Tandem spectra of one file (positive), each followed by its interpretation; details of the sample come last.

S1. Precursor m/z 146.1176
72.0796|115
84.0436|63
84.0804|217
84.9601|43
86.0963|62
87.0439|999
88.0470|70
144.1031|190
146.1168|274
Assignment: Ion formula C7H16NO2+; adduct and structure open. This scan alone may not settle the call. Eluted at 15 s.
Peaks:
- m/z 146.1168 precursor
- m/z 87.0439 C4H7O2+ (loss of C3H9N)
- m/z 86.0963 C5H12N+ (loss of C2H4O2)
- m/z 84.0804 C5H10N+ (loss of C2H6O2)
- m/z 84.0436 C4H6NO+ (loss of C3H10O)

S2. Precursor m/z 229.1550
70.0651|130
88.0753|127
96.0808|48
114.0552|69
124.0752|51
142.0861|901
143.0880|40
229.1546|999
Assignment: [M]+ of C11H21N2O3; best candidate, uncertain: Tmap, CC(C(=O)N1CCCC1C(=O)[O-])[N+](C)(C)C. Eluted at 17 s.
Possible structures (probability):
- Tmap, CC(C(=O)N1CCCC1C(=O)[O-])[N+](C)(C)C as [M]+ (0.66)
- C[N+](C)(C)CCC(=O)N1CCCC1C(=O)O as [M]+ (in silico) (0.03)
- something else (0.31)
Peaks:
- m/z 229.1546 precursor
- m/z 142.0861 C7H12NO2+ (loss of C4H9NO)
- m/z 124.0752 C7H10NO+
- m/z 114.0552 C5H8NO2+
- m/z 96.0808 C6H10N+
- m/z 88.0753 C4H10NO+
- m/z 70.0651 C4H8N+

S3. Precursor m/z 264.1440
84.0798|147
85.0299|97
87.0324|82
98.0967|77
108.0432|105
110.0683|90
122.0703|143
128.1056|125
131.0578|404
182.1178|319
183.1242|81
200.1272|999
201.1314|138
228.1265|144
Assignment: Ion formula probably C11H22NO6+. Eluted at 24 s.
Peaks:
- m/z 200.1272 C10H18NO3+ (loss of CH2O2 + H2O)
- m/z 182.1178 C10H16NO2+ (loss of CH6O4)
- m/z 98.0967 C6H12N+

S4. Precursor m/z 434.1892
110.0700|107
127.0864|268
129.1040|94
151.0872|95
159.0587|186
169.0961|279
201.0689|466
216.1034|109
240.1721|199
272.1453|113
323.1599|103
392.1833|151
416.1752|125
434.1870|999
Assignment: Likely formula C17H31N5O4S2 ([M+H]+, ion C17H32N5O4S2+). This scan alone may not settle the call. Eluted at 25 s.
Peaks:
- m/z 434.1870 precursor
- m/z 201.0689 C8H13N2O2S+
- m/z 169.0961 C6H11N5O+•
- m/z 159.0587 C6H11N2OS+
- m/z 151.0872 C8H11N2O+
- m/z 127.0864 C6H11N2O+

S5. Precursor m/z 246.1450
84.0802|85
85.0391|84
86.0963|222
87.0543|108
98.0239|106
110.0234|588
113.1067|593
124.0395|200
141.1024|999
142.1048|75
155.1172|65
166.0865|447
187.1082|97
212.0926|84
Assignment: [M+H]+ of C10H19N3O4; a weak lead is Asn-Leu, CC(C)CC(NC(=O)C(N)CC(N)=O)C(=O)O or something close to it. Likely class: Carboxylic acids and derivatives. Eluted at 33 s.
Possible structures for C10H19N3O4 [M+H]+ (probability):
- Asn-Leu, CC(C)CC(NC(=O)C(N)CC(N)=O)C(=O)O (0.65)
- Asparaginyl-Isoleucine, CCC(C)C(NC(=O)C(N)CC(N)=O)C(=O)O (0.04)
- something else (0.31)
Peaks:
- m/z 187.1082 C8H15N2O3+ (loss of C2H5NO)
- m/z 166.0865 C9H12NO2+ (loss of CH8N2O2)
- m/z 155.1172 C8H15N2O+ (loss of C2H5NO3)
- m/z 141.1024 C7H13N2O+
- m/z 124.0395 C6H6NO2+
- m/z 113.1067 C6H13N2+
- m/z 110.0234 C5H4NO2+
- m/z 98.0239 C4H4NO2+
- m/z 86.0963 C5H12N+
- m/z 85.0391 C3H5N2O+
- m/z 84.0802 C5H10N+

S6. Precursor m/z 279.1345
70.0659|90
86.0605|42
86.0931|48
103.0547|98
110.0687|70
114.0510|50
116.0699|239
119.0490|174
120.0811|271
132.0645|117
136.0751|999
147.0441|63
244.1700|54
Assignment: [M+H]+ of C14H18N2O4; a weak lead is tyrosyl-proline, NC(Cc1ccc(O)cc1)C(=O)N1CCCC1C(=O)O or something close to it. Likely class: Carboxylic acids and derivatives. Eluted at 39 s.
Possible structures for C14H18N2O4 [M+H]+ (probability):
- tyrosyl-proline, NC(Cc1ccc(O)cc1)C(=O)N1CCCC1C(=O)O (0.66)
- NC(Cc1ccccc1)C(=O)N1CC(O)CC1C(=O)O (0.04)
- something else (0.30)
Peaks:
- m/z 147.0441 C9H7O2+
- m/z 136.0751 C8H10NO+
- m/z 120.0811 C8H10N+
- m/z 119.0490 C8H7O+
- m/z 116.0699 C5H10NO2+
- m/z 103.0547 C8H7+
- m/z 86.0605 C4H8NO+
- m/z 70.0659 C4H8N+

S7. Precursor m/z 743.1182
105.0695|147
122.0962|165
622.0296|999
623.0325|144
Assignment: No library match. Formula: undetermined. Small ions: 122.0962 C8H12N+, 105.0695 C8H9+. Eluted at 40 s.

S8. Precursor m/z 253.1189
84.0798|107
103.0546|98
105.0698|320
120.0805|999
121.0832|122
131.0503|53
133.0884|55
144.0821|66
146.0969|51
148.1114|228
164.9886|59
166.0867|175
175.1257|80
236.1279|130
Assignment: [M+H]+ of C12H16N2O4; a weak lead is Ser-phe, NC(CO)C(=O)NC(Cc1ccccc1)C(=O)O or something close to it. Likely class: Carboxylic acids and derivatives. Eluted at 46 s.
Possible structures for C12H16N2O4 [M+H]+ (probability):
- Ser-phe, NC(CO)C(=O)NC(Cc1ccccc1)C(=O)O (0.38)
- H-Phe-Ser-OH, NC(Cc1ccccc1)C(=O)NC(CO)C(=O)O (0.03)
- something else (0.59)
Peaks:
- m/z 166.0867 C9H12NO2+ (loss of C3H5NO2)
- m/z 148.1114 C10H14N+
- m/z 146.0969 C10H12N+
- m/z 120.0805 C8H10N+
- m/z 105.0698 C8H9+
- m/z 103.0546 C8H7+
- m/z 84.0798 C5H10N+

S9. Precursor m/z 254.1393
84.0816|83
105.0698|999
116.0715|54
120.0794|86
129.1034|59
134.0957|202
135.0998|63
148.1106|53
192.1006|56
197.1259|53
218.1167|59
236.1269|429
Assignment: Likely formula C13H19NO4 ([M+H]+, ion C13H20NO4+). This scan alone may not settle the call. Eluted at 53 s.
Peaks:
- m/z 218.1167 C13H16NO2+ (loss of 2 H2O)
- m/z 134.0957 C9H12N+
- m/z 116.0715 C5H10NO2+
- m/z 105.0698 C8H9+
- m/z 84.0816 C5H10N+

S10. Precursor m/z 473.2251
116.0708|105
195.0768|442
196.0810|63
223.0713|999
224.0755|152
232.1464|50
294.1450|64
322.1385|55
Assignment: Ion formula probably C20H33N4O9+. Another ion of the same compound would help confirm this. Eluted at 57 s.
Peaks:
- m/z 294.1450 C14H20N3O4+
- m/z 223.0713 C10H11N2O4+
- m/z 195.0768 C9H11N2O3+
- m/z 116.0708 C5H10NO2+

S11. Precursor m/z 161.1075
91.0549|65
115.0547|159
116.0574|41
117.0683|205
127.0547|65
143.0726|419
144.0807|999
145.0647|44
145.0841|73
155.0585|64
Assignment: Likely Tryptamine, NCCc1c[nH]c2ccccc12 (C10H12N2, [M+H]+). Likely class: Indoles and derivatives. Eluted at 66 s.
Possible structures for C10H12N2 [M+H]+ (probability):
- Tryptamine, NCCc1c[nH]c2ccccc12 (0.83)
- something else (0.17)
Peaks:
- m/z 144.0807 C10H10N+ (loss of NH3)
- m/z 143.0726 C10H9N+•
- m/z 115.0547 C9H7+ (loss of CH6N2)
- m/z 91.0549 C7H7+ (loss of C3H6N2)

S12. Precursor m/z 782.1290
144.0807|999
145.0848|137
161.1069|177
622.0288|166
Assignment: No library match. Formula: undetermined. Small ions: 161.1069 C10H13N2+, 144.0807 C10H10N+. Eluted at 66 s.

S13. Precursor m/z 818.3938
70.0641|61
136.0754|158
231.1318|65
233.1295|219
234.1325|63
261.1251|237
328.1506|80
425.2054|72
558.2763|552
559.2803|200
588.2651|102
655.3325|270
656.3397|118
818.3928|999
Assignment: Ion formula probably C38H56N7O13+. Eluted at 141 s.
Peaks:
- m/z 818.3928 precursor
- m/z 558.2763 C24H40N5O10+
- m/z 233.1295 C13H17N2O2+
- m/z 136.0754 C8H10NO+

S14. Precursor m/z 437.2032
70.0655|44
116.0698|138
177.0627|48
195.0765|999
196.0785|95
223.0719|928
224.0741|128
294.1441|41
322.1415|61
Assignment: Ion formula probably C20H29N4O7+. Eluted at 146 s.
Peaks:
- m/z 294.1441 C14H20N3O4+
- m/z 223.0719 C10H11N2O4+
- m/z 195.0765 C9H11N2O3+
- m/z 177.0627 C4H9N4O4+
- m/z 116.0698 C5H10NO2+
- m/z 70.0655 C4H8N+

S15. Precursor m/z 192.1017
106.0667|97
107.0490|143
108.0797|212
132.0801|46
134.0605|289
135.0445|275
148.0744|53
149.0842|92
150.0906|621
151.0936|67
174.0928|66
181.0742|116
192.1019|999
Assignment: Ion formula C11H14NO2+; adduct and structure open. This scan alone may not settle the call. Eluted at 147 s.
Peaks:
- m/z 192.1019 precursor
- m/z 150.0906 C9H12NO+ (loss of C2H2O)
- m/z 149.0842 C9H11NO+•
- m/z 135.0445 C8H7O2+ (loss of C3H7N)
- m/z 134.0605 C8H8NO+ (loss of C3H6O)
- m/z 132.0801 C9H10N+ (loss of C2H4O2)
- m/z 107.0490 C7H7O+ (loss of C4H7NO)

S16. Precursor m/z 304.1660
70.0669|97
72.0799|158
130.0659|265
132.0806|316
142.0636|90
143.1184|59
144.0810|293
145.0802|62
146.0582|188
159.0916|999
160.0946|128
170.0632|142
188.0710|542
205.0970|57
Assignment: [M+H]+ of C16H21N3O3; a weak lead is Val-trp, CC(C)C(N)C(=O)NC(Cc1c[nH]c2ccccc12)C(=O)O or something close to it. Likely class: Carboxylic acids and derivatives. Eluted at 150 s.
Possible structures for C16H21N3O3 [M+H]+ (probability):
- Val-trp, CC(C)C(N)C(=O)NC(Cc1c[nH]c2ccccc12)C(=O)O (0.60)
- 2-(2-aminopentanoylamino)-3-(1H-indol-3-yl)propanoic acid, CCCC(N)C(=O)NC(Cc1c[nH]c2ccccc12)C(=O)O (0.07)
- tryptophylvaline, CC(C)C(NC(=O)C(N)Cc1c[nH]c2ccccc12)C(=O)O (0.04)
- something else (0.29)
Peaks:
- m/z 205.0970 C11H13N2O2+ (loss of C5H9NO)
- m/z 188.0710 C11H10NO2+
- m/z 159.0916 C10H11N2+
- m/z 144.0810 C10H10N+
- m/z 143.1184 C7H15N2O+
- m/z 132.0806 C9H10N+
- m/z 130.0659 C9H8N+
- m/z 72.0799 C4H10N+

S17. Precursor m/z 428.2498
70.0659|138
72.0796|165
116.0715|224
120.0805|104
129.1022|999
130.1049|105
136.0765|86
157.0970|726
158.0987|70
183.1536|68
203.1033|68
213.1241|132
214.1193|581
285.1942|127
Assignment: [M+H]+ of C19H33N5O6; a weak lead is CC(C)C(NC(=O)CN)C(=O)NCC(=O)NC(C(=O)N1CCCC1C(=O)O)C(C)C or something close to it. Likely class: Polypeptides. Eluted at 156 s.
Possible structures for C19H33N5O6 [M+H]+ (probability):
- CC(C)C(NC(=O)CN)C(=O)NCC(=O)NC(C(=O)N1CCCC1C(=O)O)C(C)C (0.59)
- something else (0.41)
Peaks:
- m/z 214.1193 C9H16N3O3+
- m/z 213.1241 C10H17N2O3+
- m/z 203.1033 C8H15N2O4+
- m/z 157.0970 C7H13N2O2+
- m/z 136.0765 C8H10NO+
- m/z 129.1022 C6H13N2O+
- m/z 120.0805 C8H10N+
- m/z 116.0715 C5H10NO2+
- m/z 70.0659 C4H8N+

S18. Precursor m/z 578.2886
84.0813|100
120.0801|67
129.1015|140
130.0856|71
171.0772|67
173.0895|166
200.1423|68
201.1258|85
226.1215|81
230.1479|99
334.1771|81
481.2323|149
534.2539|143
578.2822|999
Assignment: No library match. Formula: undetermined. Small ions: 84.0813 C5H10N+. Eluted at 160 s.

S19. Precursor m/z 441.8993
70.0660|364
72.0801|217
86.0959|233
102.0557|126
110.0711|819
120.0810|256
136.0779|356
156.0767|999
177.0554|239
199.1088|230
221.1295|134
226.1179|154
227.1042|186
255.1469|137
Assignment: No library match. Formula: undetermined. Small ions: 156.0767 C6H10N3O2+, 120.0810 C8H10N+, 110.0711 C5H8N3+, 86.0959 C5H12N+. Eluted at 164 s.

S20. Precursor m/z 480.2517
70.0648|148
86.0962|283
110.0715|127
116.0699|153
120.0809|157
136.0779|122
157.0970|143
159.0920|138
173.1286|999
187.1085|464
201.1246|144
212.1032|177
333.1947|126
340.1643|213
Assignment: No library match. Formula: undetermined. Small ions: 173.1286 C8H17N2O2+, 159.0920 C10H11N2+, 157.0970 C7H13N2O2+, 120.0809 C8H10N+, 110.0715 C5H8N3+, 86.0962 C5H12N+, 70.0648 C4H8N+. Eluted at 171 s.

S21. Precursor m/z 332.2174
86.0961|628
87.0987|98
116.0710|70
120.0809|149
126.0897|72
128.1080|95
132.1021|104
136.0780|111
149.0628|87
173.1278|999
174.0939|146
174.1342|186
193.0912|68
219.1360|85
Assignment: Likely formula C15H29N3O5 ([M+H]+, ion C15H30N3O5+). This scan alone may not settle the call. Eluted at 177 s.
Possible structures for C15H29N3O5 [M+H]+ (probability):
- Val-Thr-Ile, CCC(C)C(NC(=O)C(NC(=O)C(N)C(C)C)C(C)O)C(=O)O (0.08)
- Val-Thr-Leu, CC(C)CC(NC(=O)C(NC(=O)C(N)C(C)C)C(C)O)C(=O)O (0.03)
- something else (0.89)
Peaks:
- m/z 173.1278 C8H17N2O2+
- m/z 132.1021 C6H14NO2+
- m/z 128.1080 C7H14NO+
- m/z 120.0809 C8H10N+
- m/z 116.0710 C5H10NO2+
- m/z 86.0961 C5H12N+

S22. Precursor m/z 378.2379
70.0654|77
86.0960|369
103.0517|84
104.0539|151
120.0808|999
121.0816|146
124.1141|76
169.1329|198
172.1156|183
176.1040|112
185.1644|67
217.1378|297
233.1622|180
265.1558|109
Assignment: Likely formula C20H31N3O4 ([M+H]+, ion C20H32N3O4+). Eluted at 201 s.
Possible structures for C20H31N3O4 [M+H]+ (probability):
- Ile-Phe-Val, CCC(C)C(N)C(=O)NC(Cc1ccccc1)C(=O)NC(C(=O)O)C(C)C (0.06)
- Leu-Phe-Val, CC(C)CC(N)C(=O)NC(Cc1ccccc1)C(=O)NC(C(=O)O)C(C)C (0.05)
- something else (0.89)
Peaks:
- m/z 185.1644 C10H21N2O+
- m/z 169.1329 C9H17N2O+
- m/z 120.0808 C8H10N+
- m/z 86.0960 C5H12N+
- m/z 70.0654 C4H8N+

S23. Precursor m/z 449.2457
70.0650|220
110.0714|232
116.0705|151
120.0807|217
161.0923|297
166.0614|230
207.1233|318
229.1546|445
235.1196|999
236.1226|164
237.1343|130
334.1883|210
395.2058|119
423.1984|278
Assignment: Likely magnesium adduct ion: MgC17H37N4O8+. Eluted at 210 s.

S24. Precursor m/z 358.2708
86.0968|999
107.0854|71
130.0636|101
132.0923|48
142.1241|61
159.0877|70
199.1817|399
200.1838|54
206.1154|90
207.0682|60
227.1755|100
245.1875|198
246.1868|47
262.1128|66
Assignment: [M+H]+ of C18H35N3O4; a weak lead is Leu-Leu-Ile, CCC(C)C(NC(=O)C(CC(C)C)NC(=O)C(N)CC(C)C)C(=O)O or something close to it. This scan alone may not settle the call. Eluted at 212 s.
Possible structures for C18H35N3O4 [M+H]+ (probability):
- Leu-leu-leu, CC(C)CC(N)C(=O)NC(CC(C)C)C(=O)NC(CC(C)C)C(=O)O (0.12)
- Leu-Leu-Ile, CCC(C)C(NC(=O)C(CC(C)C)NC(=O)C(N)CC(C)C)C(=O)O (0.03)
- Ile-Ile-Ile, CCC(C)C(N)C(=O)NC(C(=O)NC(C(=O)O)C(C)CC)C(C)CC (0.03)
- something else (0.82)
Peaks:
- m/z 227.1755 C12H23N2O2+
- m/z 107.0854 C8H11+
- m/z 86.0968 C5H12N+

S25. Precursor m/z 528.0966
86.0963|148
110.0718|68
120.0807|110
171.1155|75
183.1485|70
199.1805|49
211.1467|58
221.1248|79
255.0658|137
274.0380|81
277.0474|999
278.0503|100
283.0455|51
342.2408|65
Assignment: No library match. Formula: undetermined. Small ions: 120.0807 C8H10N+, 86.0963 C5H12N+. Eluted at 234 s.

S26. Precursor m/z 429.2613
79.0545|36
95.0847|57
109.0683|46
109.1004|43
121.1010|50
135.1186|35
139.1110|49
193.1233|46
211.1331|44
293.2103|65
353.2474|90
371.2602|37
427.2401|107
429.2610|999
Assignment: Ion formula C24H38NaO5+; adduct and structure open. This scan alone may not settle the call. Eluted at 265 s.
Peaks:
- m/z 429.2610 precursor
- m/z 353.2474 C24H33O2+ (loss of H5NaO3)
- m/z 293.2103 C18H29O3+
- m/z 211.1331 C12H19O3+
- m/z 193.1233 C12H17O2+
- m/z 139.1110 C9H15O+
- m/z 121.1010 C9H13+
- m/z 109.1004 C8H13+
- m/z 95.0847 C7H11+
- m/z 79.0545 C6H7+

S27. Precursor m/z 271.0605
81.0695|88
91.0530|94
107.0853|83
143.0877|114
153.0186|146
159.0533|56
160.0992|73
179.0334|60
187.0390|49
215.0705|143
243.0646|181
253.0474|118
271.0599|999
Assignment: Ion formula C15H11O5+; adduct and structure open. Eluted at 267 s.

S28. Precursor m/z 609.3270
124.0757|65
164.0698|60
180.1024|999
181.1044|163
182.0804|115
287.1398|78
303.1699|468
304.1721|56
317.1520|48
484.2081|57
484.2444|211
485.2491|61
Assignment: Likely formula C33H44N4O7 ([M+H]+, ion C33H45N4O7+). Likely class: Tetrapyrroles and derivatives. Eluted at 271 s.
Possible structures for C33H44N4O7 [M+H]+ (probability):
- CCC1=C(C)C(Cc2[nH]c(Cc3[nH]c(CC4NC(=O)C(C)=C4CCO)c(C)c3CCC(=O)O)c(CCC(=O)O)c2C)NC1=O (0.30)
- CC=C1C(=O)NC(Cc2[nH]c(Cc3[nH]c(=CC4NC(=O)C(C)C4CC)c(=CO)c3CCC(=O)O)c(CCC(=O)O)c2C)C1C (0.04)
- CCC1C(=O)NC(Cc2[nH]c(Cc3[nH]c(C=C4NC(=O)C(C)C4CC)c(C)c3CCC(=O)O)c(CCC(=O)O)c2C)C1=CO (0.04)
- something else (0.62)
Peaks:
- m/z 484.2444 C26H34N3O6+
- m/z 484.2081 C25H30N3O7+
- m/z 303.1699 C17H23N2O3+
- m/z 287.1398 C16H19N2O3+
- m/z 182.0804 C9H12NO3+
- m/z 180.1024 C10H14NO2+
- m/z 164.0698 C9H10NO2+
- m/z 124.0757 C7H10NO+

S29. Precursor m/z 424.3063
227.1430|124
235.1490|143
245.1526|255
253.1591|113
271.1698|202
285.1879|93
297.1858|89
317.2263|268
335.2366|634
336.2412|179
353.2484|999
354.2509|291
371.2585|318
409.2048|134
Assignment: [M+NH4]+ of C24H38O5; best candidate, uncertain: 7-Ketodeoxycholic acid, CC(CCC(=O)O)C1CCC2C3C(=O)CC4CC(O)CCC4(C)C3CC(O)C12C. Likely class: Steroids and steroid derivatives. Eluted at 291 s.
Possible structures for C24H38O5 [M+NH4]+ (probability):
- 7-Ketodeoxycholic acid, CC(CCC(=O)O)C1CCC2C3C(=O)CC4CC(O)CCC4(C)C3CC(O)C12C (0.66)
- something else (0.34)
Peaks:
- m/z 371.2585 C24H35O3+ (loss of 2 H2O + NH3)
- m/z 353.2484 C24H33O2+ (loss of H9NO3)
- m/z 335.2366 C24H31O+ (loss of H11NO4)
- m/z 227.1430 C16H19O+

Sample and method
Species: Acinonyx jubatus
MS platform: maXis
Sample: health: unhealthy (liver necrosis syndrome or other condition); material: feces
Dataset: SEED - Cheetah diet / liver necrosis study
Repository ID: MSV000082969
